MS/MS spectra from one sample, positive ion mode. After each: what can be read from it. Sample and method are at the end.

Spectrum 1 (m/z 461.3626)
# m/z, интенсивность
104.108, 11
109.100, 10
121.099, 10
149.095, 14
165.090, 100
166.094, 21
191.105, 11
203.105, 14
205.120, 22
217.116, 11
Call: Tentative composition C29H49O4+. Retention time: 7.6 min.

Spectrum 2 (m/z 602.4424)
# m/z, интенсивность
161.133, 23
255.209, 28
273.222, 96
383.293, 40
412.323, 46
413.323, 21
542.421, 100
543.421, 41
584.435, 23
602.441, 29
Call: Neutral losses: C2H4O2 to 542.421. Assigned ions: 584.435 C36H58NO5+, 542.421 C34H56NO4+, 412.323 C27H42NO2+, 273.222 C19H29O+, 161.133 C12H17+. Tentative composition C36H60NO6+. Retention time: 7.6 min.
Chance of each structure for C36H56O6 [M+NH4]+: Bevirimat, C=C(C)C1CCC2(C(=O)O)CCC3(C)C(CCC4C5(C)CCC(OC(=O)CC(C)(C)C(=O)O)C(C)(C)C5CCC43C)C12, p=22%; none of these, p=78%

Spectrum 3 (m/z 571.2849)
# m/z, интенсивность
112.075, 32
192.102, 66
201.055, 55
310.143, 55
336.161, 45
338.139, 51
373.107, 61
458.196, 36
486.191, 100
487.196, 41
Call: Tentatively O=C(C1C=CC(c2ccc3c(c2)OCO3)C(C=Cc2ccc3c(c2)OCO3)C1C(=O)N1CCCCC1)N1CCCCC1 or a related isomer (C34H38N2O6, [M+H]+). Class: Benzodioxoles. Retention time: 7.5 min.
Chance of each structure for C34H38N2O6 [M+H]+: O=C(C1C=CC(c2ccc3c(c2)OCO3)C(C=Cc2ccc3c(c2)OCO3)C1C(=O)N1CCCCC1)N1CCCCC1, p=16%; O=C(C1C=CC(c2ccc3c(c2)OCO3)C(C(=O)N2CCCCC2)C1C=Cc1ccc2c(c1)OCO2)N1CCCCC1, p=13%; Pipercyclobutanamide A(rel), O=C(C=CC1C(C=Cc2ccc3c(c2)OCO3)C(C(=O)N2CCCCC2)C1c1ccc2c(c1)OCO2)N1CCCCC1, p=5%; O=C(C=CC1C(c2ccc3c(c2)OCO3)C=CC(C(=O)N2CCCCC2)C1c1ccc2c(c1)OCO2)N1CCCCC1, p=5%; O=C(C1C(C=Cc2ccc3c(c2)OCO3)C(C=Cc2ccc3c(c2)OCO3)C1C(=O)N1CCCCC1)N1CCCCC1, p=3%; none of these, p=58%

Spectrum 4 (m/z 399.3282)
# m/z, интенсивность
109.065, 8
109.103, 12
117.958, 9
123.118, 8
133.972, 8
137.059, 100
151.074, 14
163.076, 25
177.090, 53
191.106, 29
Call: Tentative composition C27H43O2+. This ion alone may not settle the call. Retention time: 7.6 min.

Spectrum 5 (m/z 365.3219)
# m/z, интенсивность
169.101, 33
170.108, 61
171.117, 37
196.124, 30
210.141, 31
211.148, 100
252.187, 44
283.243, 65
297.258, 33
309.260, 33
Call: Neutral losses: C4H8 to 309.260, C5H8 to 297.258. Assigned ions: 283.243 C21H31+, 211.148 C16H19+. Tentative composition C27H41+. Retention time: 7.5 min.
Chance of each structure: Cc1cc2c(c3c1C(C(C)CCCC(C)C)CC3)CCC1CC(O)CCC21C as [M+H-H2O]+, p=9%; Cc1c2c(cc3c1CCC1(C)C3CCC1C(C)CCCC(C)C)C=CCC2 as [M+H]+, p=5%; none of these, p=86%

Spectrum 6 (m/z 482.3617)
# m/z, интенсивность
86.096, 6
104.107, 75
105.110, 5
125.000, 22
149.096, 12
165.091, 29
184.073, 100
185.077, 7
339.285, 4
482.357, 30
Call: Peaks explained: 184.073 C5H15NO4P+, 165.091 C10H13O2+, 125.000 C2H6O4P+, 104.107 C5H14NO+. Tentatively the lipid LPC O-16:0 (C24H52NO6P, [M+H]+). Retention time: 7.4 min.

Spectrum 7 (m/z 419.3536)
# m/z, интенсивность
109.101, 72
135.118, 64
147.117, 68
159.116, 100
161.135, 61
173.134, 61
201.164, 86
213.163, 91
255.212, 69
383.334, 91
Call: Neutral losses: 2 H2O to 383.334. The ion is C27H47O3+. Retention time: 7.9 min.

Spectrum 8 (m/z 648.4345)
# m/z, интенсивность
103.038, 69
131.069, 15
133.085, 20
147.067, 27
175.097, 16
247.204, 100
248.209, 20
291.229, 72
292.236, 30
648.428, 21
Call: No formula scored well. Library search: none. Retention time: 8.5 min.

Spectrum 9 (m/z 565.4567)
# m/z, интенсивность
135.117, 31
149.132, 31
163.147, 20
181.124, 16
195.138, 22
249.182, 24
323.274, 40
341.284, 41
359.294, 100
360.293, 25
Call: By mass alone: 149.132 C11H17+, 135.117 C10H15+. No formula scored well. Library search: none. Retention time: 7.8 min.

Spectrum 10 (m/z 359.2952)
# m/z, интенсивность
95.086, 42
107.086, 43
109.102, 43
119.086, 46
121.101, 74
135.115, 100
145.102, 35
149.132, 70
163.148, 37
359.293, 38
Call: [M+H-H2O]+ of C24H40O3; best candidate, uncertain: Lithocholic acid, CC(CCC(=O)O)C1CCC2C3CCC4CC(O)CCC4(C)C3CCC12C. Retention time: 7.7 min.
Chance of each structure for C24H40O3 [M+H-H2O]+: Lithocholic acid, CC(CCC(=O)O)C1CCC2C3CCC4CC(O)CCC4(C)C3CCC12C, p=58%; CC(CCC(=O)O)C1CCC2C3CCC4CCCC(O)C4(C)C3CCC12C, p=4%; 7alpha-Hydroxy-5beta-cholan-24-oic Acid, CC(CCC(=O)O)C1CCC2C3C(O)CC4CCCCC4(C)C3CCC12C, p=3%; none of these, p=35%

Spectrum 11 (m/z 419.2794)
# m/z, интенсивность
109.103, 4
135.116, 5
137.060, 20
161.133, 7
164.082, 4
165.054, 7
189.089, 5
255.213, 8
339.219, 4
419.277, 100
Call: By mass alone: 161.133 C12H17+. No formula scored well. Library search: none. Retention time: 8.5 min.

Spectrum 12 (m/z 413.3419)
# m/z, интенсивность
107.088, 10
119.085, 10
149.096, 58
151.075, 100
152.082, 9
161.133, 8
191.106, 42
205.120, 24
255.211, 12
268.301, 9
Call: Tentative composition C28H45O2+. Retention time: 8.0 min.
Chance of each structure for C28H44O2 [M+H]+: CC(C)=CCCC(C)CCCC(C)=CCCC1(C)CCc2cc(O)c(C)c(C)c2O1, p=10%; CC(=CCCC1(C)CCc2c(C)c(O)cc(C)c2O1)CCC=C(C)CCCC(C)C, p=4%; none of these, p=86%

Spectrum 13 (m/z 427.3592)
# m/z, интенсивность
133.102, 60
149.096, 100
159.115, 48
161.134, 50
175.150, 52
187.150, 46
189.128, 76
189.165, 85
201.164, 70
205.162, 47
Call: Likely formula C29H46O2 ([M+H]+, ion C29H47O2+). Retention time: 7.4 min.

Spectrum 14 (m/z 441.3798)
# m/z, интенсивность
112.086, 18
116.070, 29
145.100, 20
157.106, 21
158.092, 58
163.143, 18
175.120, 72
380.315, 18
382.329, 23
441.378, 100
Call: Peaks explained: 158.092 C6H12N3O2+, 116.070 C5H10NO2+, 112.086 C5H10N3+. Tentatively CCCCCCCCCCCCCCCCCC(=O)NC(CCCN=C(N)N)C(=O)O or a related isomer (C24H48N4O3, [M+H]+). Retention time: 8.2 min.
Chance of each structure for C24H48N4O3 [M+H]+: CCCCCCCCCCCCCCCCCC(=O)NC(CCCN=C(N)N)C(=O)O, p=16%; none of these, p=84%

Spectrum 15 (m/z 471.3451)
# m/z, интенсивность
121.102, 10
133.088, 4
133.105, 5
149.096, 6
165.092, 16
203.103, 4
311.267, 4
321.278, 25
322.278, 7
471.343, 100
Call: Main product ions: 149.096 C10H13O+, 121.102 C9H13+. Tentative composition C28H48NaO4+. Retention time: 8.3 min.

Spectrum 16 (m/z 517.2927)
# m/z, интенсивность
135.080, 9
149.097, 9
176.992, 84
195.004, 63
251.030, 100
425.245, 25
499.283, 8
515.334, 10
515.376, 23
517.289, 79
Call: Tentatively the lipid LPG O-18:2 (C24H47O8P, [M+Na]+). Retention time: 7.9 min.

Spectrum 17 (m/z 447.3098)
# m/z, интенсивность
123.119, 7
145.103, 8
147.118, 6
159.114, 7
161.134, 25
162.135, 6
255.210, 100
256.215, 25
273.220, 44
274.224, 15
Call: Tentative composition C27H43O5+. A better scan would help confirm this. Retention time: 7.8 min.

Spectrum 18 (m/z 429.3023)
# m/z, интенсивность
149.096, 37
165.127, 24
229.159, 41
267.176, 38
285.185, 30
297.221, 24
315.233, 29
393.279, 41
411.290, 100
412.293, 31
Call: Neutral losses: 2 H2O to 393.279. Main product ions: 411.290 C27H39O3+, 393.279 C27H37O2+, 267.176 C19H23O+, 229.159 C16H21O+. Likely formula C27H40O4 ([M+H]+, ion C27H41O4+). Retention time: 7.5 min.

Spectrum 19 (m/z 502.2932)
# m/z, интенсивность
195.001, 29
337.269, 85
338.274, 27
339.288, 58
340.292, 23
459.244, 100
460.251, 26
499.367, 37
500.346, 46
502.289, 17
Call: Tentative composition C23H46NNaO7P+. Retention time: 7.3 min.

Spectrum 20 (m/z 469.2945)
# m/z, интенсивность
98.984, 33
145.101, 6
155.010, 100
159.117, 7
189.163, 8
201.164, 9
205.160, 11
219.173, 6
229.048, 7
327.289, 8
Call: Fragment formulas: 205.160 C14H21O+, 201.164 C15H21+, 155.010 C3H8O5P+, 98.984 H4O4P+. Likely formula C22H45O8P ([M+H]+, ion C22H46O8P+). Retention time: 7.4 min.

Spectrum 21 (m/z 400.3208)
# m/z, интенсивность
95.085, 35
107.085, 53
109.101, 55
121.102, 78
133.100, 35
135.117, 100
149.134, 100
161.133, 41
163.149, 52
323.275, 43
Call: The ion is C26H42NO2+. Class: Steroids and steroid derivatives. A better scan would help confirm this. Retention time: 7.8 min.

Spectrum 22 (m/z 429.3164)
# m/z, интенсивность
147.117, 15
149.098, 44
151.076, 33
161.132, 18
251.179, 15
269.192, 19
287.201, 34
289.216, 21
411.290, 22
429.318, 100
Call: By mass alone: 161.132 C12H17+, 147.117 C11H15+. No formula scored well. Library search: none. Retention time: 8.2 min.

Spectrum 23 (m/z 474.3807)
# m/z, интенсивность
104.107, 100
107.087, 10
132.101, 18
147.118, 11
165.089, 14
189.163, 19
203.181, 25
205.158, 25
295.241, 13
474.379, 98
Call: Tentative composition C26H52NO6+. A better scan would help confirm this. Retention time: 7.7 min.

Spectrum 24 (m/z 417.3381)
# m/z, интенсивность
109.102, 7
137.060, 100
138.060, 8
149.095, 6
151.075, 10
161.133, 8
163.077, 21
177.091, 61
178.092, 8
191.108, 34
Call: Likely formula C27H44O3 ([M+H]+, ion C27H45O3+). Retention time: 7.6 min.

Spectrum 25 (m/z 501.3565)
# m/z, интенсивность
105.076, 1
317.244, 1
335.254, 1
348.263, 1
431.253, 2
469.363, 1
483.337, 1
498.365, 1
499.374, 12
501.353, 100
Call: The ion is C29H50NaO5+. This ion alone may not settle the call. Retention time: 7.6 min.

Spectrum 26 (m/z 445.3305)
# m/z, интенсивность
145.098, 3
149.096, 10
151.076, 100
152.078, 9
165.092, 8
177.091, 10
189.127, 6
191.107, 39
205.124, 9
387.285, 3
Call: Tentative composition C28H45O4+. A better scan would help confirm this. Retention time: 7.7 min.

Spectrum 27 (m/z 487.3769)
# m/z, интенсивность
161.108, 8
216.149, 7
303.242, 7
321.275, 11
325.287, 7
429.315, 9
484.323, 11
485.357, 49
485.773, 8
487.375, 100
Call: No formula scored well. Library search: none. Retention time: 8.2 min.

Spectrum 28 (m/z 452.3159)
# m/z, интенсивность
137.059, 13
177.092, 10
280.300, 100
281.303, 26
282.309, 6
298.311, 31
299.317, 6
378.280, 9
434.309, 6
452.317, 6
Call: Tentative composition C22H47NO6P+. Retention time: 7.9 min.

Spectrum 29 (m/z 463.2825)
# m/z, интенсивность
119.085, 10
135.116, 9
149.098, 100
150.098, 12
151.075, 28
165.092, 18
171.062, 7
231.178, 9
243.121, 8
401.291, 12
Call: By mass alone: 135.116 C10H15+, 119.085 C9H11+. No formula scored well. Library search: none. Retention time: 8.3 min.

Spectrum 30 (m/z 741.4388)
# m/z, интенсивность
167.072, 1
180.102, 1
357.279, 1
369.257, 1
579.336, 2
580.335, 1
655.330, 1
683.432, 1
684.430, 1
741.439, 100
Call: Tentative composition C37H66NaO13+. This ion alone may not settle the call. Retention time: 8.4 min.

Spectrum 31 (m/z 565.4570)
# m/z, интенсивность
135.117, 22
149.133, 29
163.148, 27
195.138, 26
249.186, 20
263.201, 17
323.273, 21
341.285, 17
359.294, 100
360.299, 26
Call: By mass alone: 163.148 C12H19+, 149.133 C11H17+, 135.117 C10H15+. Ranked ion formulas (unconfirmed): C33H61N2O5+, score 0.25. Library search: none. Retention time: 8.1 min.

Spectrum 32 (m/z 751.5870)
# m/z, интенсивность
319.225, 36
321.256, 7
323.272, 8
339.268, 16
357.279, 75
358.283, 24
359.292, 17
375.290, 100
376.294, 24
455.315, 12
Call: Tentatively CC(CCC(=O)O)C1CCC2C3CCC4CC(OC(=O)CCC(C)C5CCC6C7CCC8CC(O)CCC8(C)C7CC(O)C56C)CCC4(C)C3CCC12C or a related isomer (C48H78O6, [M+H]+). A better scan would help confirm this. Retention time: 8.4 min.
Chance of each structure for C48H78O6 [M+H]+: CC(CCC(=O)O)C1CCC2C3CCC4CC(OC(=O)CCC(C)C5CCC6C7CC(O)C8CC(O)CCC8(C)C7CCC56C)CCC4(C)C3CCC12C, p=9%; CC(CCC(=O)OC1CCC2(C)C(CCC3C2CC(O)C2(C)C(C(C)CCC(=O)O)CCC32)C1)C1CCC2C3CCC4CC(O)CCC4(C)C3CCC12C, p=6%; CC(CCC(=O)O)C1CCC2C3CCC4CC(OC(=O)CCC(C)C5CCC6C7CCC8CC(O)CCC8(C)C7CC(O)C56C)CCC4(C)C3CCC12C, p=5%; CC(CCC(=O)OC1CCC2(C)C(C1)CC(O)C1C2CCC2(C)C(C(C)CCC(=O)O)CCC12)C1CCC2C3CCC4CC(O)CCC4(C)C3CCC12C (in silico), p=5%; CC(CCC(=O)O)C1CCC2C3CCC4CC(OC(=O)CCC(C)C5CCC6C7C(O)CC8CC(O)CCC8(C)C7CCC56C)CCC4(C)C3CCC12C, p=4%; none of these, p=71%

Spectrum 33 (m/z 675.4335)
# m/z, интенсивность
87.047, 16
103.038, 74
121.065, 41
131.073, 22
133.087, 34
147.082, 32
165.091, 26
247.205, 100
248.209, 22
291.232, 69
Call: Tentative composition C35H63O12+. A better scan would help confirm this. Retention time: 8.5 min.

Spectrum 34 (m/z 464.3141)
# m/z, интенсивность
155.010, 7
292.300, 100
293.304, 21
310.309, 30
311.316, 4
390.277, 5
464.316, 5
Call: Tentatively the lipid LPE O-18:2 (C23H46NO6P, [M+H]+). A better scan would help confirm this. Retention time: 7.7 min.

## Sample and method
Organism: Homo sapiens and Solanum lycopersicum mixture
Acquired on: maXis
This injection: material: mixture of human serum (NIST SRM 1950), human fecal extracts and tomato seedling extract; serum percent: 0; extract: 70/30 methanol/water, SPE Oasis HLB
Study: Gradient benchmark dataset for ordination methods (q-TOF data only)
